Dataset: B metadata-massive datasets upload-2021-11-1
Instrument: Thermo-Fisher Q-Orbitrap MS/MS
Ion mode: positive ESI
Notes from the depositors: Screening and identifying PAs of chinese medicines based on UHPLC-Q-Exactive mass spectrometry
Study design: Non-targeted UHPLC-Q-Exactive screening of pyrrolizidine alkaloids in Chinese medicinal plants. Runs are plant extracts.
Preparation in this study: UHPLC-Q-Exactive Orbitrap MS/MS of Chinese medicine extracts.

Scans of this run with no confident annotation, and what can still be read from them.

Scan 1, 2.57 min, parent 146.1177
1) 53.0028 | 85 C3HO+ loss of C4H15NO
2) 53.0052 | 37
3) 55.0547 | 332 C4H7+ loss of C3H9NO2
4) 57.0339 | 66 C3H5O+ loss of C4H11NO
5) 67.0545 | 47 C5H7+ loss of C2H9NO2
6) 69.0707 | 999 C5H9+ loss of C2H7NO2
7) 79.0545 | 250 C6H7+ loss of CH9NO2
8) 81.0704 | 66 C6H9+ loss of CH7NO2
9) 84.0813 | 49 C5H10N+ loss of C2H6O2
10) 85.0291 | 52
11) 86.0604 | 95 C4H8NO+ loss of C3H8O
12) 86.0968 | 54 C5H12N+ loss of C2H4O2
13) 91.0548 | 350
14) 97.0079 | 197
15) 97.0651 | 65 C6H9O+ loss of CH7NO
16) 100.0756 | 66 C5H10NO+ loss of C2H6O
17) 103.0539 | 52
18) 114.0917 | 115 C6H12NO+ loss of CH4O
19) 129.0911 | 92 C7H13O2+ loss of NH3
-> Ion formula probably C7H16NO2+. This spectrum alone may not be enough to confirm it. (p = 0.82)

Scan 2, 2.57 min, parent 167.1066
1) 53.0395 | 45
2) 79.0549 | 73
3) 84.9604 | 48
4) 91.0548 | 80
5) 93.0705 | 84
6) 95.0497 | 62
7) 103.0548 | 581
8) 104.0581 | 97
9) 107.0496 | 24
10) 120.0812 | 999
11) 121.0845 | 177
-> Low-mass fragments fit 120.0812 C8H10N+, 95.0497 C6H7O+, 93.0705 C7H9+, 91.0548 C7H7+. Often a marker: 120.0812 (phenylalanine immonium); isomers are possible.

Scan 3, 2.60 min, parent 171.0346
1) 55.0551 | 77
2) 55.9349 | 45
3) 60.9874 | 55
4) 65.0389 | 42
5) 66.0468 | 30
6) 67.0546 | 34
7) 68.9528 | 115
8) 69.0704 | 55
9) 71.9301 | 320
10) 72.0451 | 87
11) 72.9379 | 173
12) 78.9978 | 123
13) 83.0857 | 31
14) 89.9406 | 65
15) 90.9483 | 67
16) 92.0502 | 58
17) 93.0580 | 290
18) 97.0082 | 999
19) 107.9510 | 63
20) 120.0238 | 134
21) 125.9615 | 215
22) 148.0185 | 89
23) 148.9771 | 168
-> Low-mass fragments fit 92.0502 C6H6N+.

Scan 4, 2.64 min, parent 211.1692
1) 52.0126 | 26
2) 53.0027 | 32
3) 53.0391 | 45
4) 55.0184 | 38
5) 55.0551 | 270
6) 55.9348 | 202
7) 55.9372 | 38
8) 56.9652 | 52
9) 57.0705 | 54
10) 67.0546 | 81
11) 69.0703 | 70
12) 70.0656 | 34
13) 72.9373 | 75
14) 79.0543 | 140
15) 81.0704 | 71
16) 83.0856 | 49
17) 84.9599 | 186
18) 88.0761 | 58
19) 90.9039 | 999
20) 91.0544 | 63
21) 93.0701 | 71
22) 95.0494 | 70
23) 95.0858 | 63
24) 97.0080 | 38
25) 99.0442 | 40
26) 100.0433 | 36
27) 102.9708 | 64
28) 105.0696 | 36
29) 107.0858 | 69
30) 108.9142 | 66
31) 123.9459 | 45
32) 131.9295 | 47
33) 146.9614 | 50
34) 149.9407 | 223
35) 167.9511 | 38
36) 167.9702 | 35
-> Likely formula C13H22O2 ([M+H]+, ion C13H23O2+). Much of the strong signal is not assigned to this ion.

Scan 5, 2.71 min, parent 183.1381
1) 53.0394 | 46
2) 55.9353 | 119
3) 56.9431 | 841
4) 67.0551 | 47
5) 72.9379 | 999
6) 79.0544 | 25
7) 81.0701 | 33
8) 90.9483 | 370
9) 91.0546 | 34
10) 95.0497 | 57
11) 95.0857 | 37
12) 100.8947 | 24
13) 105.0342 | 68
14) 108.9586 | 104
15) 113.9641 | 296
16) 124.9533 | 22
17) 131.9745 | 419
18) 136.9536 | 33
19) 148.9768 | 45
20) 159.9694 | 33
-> Ion formula probably C11H19O2+. This spectrum alone may not be enough to confirm it. Much of the strong signal is not assigned to this ion.

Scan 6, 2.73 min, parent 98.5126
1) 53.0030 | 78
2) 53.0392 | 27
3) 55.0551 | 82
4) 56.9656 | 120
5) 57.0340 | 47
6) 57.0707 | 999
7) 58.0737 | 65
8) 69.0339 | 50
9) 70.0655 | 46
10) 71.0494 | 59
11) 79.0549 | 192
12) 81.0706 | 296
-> No confident match or formula.

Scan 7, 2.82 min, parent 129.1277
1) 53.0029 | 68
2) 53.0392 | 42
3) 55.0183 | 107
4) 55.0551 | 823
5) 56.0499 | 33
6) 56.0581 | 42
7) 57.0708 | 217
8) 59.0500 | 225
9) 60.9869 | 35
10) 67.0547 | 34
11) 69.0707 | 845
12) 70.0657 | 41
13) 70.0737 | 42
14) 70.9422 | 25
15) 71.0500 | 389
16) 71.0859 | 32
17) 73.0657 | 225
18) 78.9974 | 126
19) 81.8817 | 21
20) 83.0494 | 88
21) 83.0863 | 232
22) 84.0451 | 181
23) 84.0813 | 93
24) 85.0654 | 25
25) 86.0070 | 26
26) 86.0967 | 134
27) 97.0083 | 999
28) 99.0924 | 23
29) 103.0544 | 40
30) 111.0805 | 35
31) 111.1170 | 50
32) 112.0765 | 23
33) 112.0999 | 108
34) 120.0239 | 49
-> Neutral losses: C2H6O to 83.0863, C4H8 to 73.0657. Low-mass fragments fit 86.0967 C5H12N+, 84.0813 C5H10N+.

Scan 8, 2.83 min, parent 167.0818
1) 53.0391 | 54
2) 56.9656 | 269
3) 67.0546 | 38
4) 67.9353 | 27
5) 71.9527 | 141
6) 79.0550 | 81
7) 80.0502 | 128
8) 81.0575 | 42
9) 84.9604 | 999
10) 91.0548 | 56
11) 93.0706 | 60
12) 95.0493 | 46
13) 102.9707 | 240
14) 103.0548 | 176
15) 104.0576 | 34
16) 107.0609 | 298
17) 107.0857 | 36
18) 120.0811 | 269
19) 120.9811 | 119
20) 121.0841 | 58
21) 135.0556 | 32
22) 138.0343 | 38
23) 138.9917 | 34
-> Neutral losses: C2H4O2 to 107.0609. Low-mass fragments fit 120.0811 C8H10N+, 107.0609 C6H7N2+, 103.0548 C8H7+, 91.0548 C7H7+, 53.0391 C4H5+. Often a marker: 120.0811 (phenylalanine immonium); isomers are possible.

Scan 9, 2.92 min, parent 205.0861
1) 55.0549 | 82 C4H7+
2) 55.9349 | 73
3) 57.0705 | 102 C4H9+
4) 63.0394 | 54
5) 65.0394 | 619 C5H5+
6) 70.0950 | 55
7) 79.0544 | 93 C6H7+
8) 81.0703 | 97 C6H9+
9) 90.9475 | 65
10) 91.0545 | 113 C7H7+
11) 93.0701 | 76 C7H9+
12) 97.0085 | 66
13) 103.0545 | 95 C8H7+
14) 121.0283 | 339 C7H5O2+ loss of C5H8O
15) 149.0234 | 999 C8H5O3+ loss of C4H8
-> Tentatively Monobutyl phthalate, CCCCOC(=O)c1ccccc1C(=O)O (C12H14O4, [M+H-H2O]+). Likely class: Benzene and substituted derivatives. (p = 0.68).
Structure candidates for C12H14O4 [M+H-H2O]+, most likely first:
- Monobutyl phthalate, CCCCOC(=O)c1ccccc1C(=O)O 68%
- Diethyl phthalate, CCOC(=O)c1ccccc1C(=O)OCC 12%
- not listed 20%

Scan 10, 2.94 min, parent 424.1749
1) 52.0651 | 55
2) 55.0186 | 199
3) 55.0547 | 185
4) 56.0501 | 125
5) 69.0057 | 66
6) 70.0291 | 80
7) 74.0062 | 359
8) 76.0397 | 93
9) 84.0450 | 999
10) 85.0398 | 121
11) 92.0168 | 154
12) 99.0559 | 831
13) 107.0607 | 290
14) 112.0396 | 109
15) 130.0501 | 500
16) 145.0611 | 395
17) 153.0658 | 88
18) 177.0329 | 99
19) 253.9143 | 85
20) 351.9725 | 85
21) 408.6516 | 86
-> Low-mass fragments fit 153.0658 C7H9N2O2+, 145.0611 C5H9N2O3+, 130.0501 C5H8NO3+, 112.0396 C5H6NO2+, 107.0607 C6H7N2+, 99.0559 C4H7N2O+, 85.0398 C3H5N2O+, 84.0450 C4H6NO+, 76.0397 C2H6NO2+, 70.0291 C3H4NO+, 56.0501 C3H6N+, 55.0547 C4H7+. Often a marker: 84.0450 (glutamate or glutamine fragment); isomers are possible. Formula candidates: C16H30N3O8S+ 0.21.

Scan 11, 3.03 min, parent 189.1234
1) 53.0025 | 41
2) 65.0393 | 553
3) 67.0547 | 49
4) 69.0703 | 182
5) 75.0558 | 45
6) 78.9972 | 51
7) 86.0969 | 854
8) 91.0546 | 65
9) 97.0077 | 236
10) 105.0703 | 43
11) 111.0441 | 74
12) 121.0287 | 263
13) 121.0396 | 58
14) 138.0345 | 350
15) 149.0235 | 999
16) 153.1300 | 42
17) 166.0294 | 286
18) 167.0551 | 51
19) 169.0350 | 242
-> The ion is C8H17N2O3+. A better scan would help confirm this. Much of the strong signal is not assigned to this ion.

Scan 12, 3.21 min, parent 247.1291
1) 53.0027 | 60 C3HO+
2) 55.0548 | 49 C4H7+
3) 55.8911 | 54
4) 69.0703 | 442 C5H9+
5) 70.0290 | 63 C3H4NO+
6) 79.0542 | 62 C6H7+
7) 81.0706 | 86 C6H9+
8) 85.0397 | 116 C3H5N2O+
9) 86.0971 | 999 C5H12N+
10) 88.0400 | 577 C3H6NO2+
11) 91.0544 | 72 C7H7+
12) 93.0702 | 67 C7H9+
13) 98.0240 | 64 C4H4NO2+
14) 110.0239 | 151 C5H4NO2+
15) 141.1023 | 277 C7H13N2O+
16) 185.9404 | 94
17) 186.9484 | 412
18) 196.9324 | 144
19) 224.9279 | 282
-> Tentatively Leu-Asp, CC(C)CC(N)C(=O)NC(CC(=O)O)C(=O)O or a related isomer (C10H18N2O5, [M+H]+). (p = 0.50).
Structure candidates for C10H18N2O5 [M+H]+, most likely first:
- Leu-Asp, CC(C)CC(N)C(=O)NC(CC(=O)O)C(=O)O 13%
- Asp-Ile, CCC(C)C(NC(=O)C(N)CC(=O)O)C(=O)O 8%
- Ile-Asp, CCC(C)C(N)C(=O)NC(CC(=O)O)C(=O)O 6%
- not listed 73%

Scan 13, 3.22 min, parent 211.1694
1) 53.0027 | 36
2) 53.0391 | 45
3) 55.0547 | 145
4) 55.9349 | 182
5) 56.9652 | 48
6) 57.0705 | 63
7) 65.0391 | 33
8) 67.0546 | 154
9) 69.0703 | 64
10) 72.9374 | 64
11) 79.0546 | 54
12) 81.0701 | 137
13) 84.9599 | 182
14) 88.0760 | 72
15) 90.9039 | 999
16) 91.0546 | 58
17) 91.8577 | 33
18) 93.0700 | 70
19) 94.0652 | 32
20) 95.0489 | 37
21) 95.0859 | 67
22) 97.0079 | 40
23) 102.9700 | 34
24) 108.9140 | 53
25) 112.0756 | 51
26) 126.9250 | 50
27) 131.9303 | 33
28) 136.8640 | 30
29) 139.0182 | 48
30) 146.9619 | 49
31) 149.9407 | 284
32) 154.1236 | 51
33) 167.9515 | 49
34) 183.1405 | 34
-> Likely formula C13H22O2 ([M+H]+, ion C13H23O2+). Much of the strong signal is not assigned to this ion.

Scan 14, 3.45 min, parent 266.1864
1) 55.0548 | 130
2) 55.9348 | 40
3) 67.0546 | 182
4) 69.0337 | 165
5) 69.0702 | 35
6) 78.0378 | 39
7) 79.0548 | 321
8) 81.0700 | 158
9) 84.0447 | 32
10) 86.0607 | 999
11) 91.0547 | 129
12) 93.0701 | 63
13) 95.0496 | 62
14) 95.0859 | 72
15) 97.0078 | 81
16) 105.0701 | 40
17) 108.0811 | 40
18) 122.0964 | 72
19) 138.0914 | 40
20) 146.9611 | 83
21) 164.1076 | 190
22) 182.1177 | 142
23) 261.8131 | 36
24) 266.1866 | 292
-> Formula candidates: C14H24N3O2+ 0.62. If C14H24N3O2+: peaks explained: 182.1177 C10H16NO2+, 164.1076 C10H14NO+, 138.0914 C8H12NO+, 122.0964 C8H12N+, 108.0811 C7H10N+, 95.0859 C7H11+, 95.0496 C6H7O+, 93.0701 C7H9+, 91.0547 C7H7+, 86.0607 C4H8NO+, 81.0700 C6H9+, 79.0548 C6H7+, 69.0337 C4H5O+, 67.0546 C5H7+, 55.0548 C4H7+. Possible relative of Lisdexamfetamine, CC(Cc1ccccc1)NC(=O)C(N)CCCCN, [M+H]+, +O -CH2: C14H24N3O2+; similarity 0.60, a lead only.

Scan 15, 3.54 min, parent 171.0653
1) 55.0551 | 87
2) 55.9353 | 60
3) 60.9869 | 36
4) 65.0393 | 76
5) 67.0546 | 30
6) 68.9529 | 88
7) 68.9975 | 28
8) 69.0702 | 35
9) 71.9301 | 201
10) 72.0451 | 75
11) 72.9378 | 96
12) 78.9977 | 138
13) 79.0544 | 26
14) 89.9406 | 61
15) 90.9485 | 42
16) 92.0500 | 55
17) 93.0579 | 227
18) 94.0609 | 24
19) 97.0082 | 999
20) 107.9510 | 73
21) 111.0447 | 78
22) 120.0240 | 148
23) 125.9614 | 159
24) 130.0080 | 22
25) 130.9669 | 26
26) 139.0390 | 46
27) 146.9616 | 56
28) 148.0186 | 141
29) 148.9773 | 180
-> Ion formula probably C8H11O4+. Much of the strong signal is not assigned to this ion.
